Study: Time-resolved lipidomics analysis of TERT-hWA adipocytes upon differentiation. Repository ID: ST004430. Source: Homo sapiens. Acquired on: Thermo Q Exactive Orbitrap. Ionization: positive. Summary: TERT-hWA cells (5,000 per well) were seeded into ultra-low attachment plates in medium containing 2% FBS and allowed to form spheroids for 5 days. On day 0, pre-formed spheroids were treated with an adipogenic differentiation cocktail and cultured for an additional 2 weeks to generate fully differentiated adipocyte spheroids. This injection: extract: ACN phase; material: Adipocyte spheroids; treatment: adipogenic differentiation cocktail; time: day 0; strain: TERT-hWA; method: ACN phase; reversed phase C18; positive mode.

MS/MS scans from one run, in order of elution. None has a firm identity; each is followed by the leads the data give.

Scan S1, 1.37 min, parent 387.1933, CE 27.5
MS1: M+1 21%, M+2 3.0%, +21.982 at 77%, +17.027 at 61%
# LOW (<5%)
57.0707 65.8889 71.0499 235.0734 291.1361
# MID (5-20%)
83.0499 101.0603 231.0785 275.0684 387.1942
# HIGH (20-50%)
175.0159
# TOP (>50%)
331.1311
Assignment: Best ion formula, uncertain: C21H27N2O5+. A better scan would help confirm this.

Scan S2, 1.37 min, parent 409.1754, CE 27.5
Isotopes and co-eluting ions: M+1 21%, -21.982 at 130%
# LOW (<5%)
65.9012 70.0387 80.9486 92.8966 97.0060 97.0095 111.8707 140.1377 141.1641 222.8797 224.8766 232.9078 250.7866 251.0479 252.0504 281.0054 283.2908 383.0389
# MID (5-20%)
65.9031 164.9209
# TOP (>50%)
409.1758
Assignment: Best ion formula, uncertain: C21H26N2NaO5+. This ion alone may not settle the call.

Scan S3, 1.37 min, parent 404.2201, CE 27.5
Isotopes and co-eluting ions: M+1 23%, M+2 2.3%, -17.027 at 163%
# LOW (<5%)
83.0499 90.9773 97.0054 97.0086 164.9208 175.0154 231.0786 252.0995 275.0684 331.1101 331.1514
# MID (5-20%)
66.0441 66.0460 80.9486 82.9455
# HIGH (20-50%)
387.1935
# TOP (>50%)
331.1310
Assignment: Reads as metal adduct ion. Confidence 0.57.

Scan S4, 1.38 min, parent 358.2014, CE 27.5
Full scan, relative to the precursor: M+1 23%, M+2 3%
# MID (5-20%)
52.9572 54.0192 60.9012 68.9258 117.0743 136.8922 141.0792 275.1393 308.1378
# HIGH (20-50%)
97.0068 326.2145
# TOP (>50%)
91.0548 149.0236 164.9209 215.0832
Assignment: Best ion formula, uncertain: C21H28NO4+. A better scan would help confirm this. Some main peaks are unassigned, so the spectrum may be mixed.

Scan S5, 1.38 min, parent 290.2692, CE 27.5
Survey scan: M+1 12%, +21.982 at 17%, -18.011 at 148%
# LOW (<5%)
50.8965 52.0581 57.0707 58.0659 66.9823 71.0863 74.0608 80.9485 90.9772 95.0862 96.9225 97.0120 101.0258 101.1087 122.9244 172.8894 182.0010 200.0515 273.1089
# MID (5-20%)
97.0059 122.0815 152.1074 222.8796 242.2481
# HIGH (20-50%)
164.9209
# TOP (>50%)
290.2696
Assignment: Ion C16H36NO3+, likely [M]+ of C16H36NO3; structure open.

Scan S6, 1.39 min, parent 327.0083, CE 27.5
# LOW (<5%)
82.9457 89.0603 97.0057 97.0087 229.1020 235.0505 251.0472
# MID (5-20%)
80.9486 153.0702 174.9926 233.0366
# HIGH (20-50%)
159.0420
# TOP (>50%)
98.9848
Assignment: Best ion formula, uncertain: C9H19Cl3O4P+. The spectrum may be mixed.

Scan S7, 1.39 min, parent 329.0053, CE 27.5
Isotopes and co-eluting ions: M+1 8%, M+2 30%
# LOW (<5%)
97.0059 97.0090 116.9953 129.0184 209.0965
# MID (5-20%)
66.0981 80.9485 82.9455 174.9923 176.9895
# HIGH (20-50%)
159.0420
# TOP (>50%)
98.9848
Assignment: Best ion formula, uncertain: C9H19Cl3O4P+. The selected precursor is its M+2 isotope peak.

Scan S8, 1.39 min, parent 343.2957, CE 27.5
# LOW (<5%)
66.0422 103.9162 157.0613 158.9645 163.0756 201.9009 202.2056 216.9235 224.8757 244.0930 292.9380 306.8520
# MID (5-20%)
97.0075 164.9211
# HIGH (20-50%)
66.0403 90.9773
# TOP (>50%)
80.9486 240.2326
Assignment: Best ion formula, uncertain: C19H39N2O3+. The spectrum may be mixed.
